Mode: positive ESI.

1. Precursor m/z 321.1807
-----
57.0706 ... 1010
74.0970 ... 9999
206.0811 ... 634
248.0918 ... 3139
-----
C17H25N2O4+; most likely C17H24N2O4 as [M+H]+. No structure assigned. Estimated probability 0.84. Elutes at 3.0 min.
Assigned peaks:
- 57.0706: C4H9+
- 74.0970: C4H12N+
- 206.0811: C11H12NO3+
- 248.0918: C13H14NO4+ (C4H11N lost)

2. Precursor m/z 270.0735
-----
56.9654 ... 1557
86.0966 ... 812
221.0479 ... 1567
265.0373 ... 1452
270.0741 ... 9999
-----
Tentative composition C13H13NNaO4+. This ion alone may not settle the call. Elutes at 3.0 min.

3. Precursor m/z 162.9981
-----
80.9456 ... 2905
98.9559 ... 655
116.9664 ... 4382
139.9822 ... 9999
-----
Reads as inorganic or metal-containing ion. Estimated probability 0.80. Elutes at 3.1 min.

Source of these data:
Listed for the study as a whole: Botrytis cinerea, Bacillus subtilis
MS platform: Q Exactive HF
Preparation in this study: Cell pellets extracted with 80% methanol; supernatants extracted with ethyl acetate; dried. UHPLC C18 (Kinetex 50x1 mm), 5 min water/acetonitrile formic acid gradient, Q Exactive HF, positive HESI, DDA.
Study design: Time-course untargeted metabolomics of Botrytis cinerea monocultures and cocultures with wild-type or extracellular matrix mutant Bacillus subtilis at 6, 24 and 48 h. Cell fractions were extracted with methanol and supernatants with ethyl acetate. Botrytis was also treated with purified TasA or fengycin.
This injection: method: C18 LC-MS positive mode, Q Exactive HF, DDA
Project: Botrytis-Bacillus - Interaction
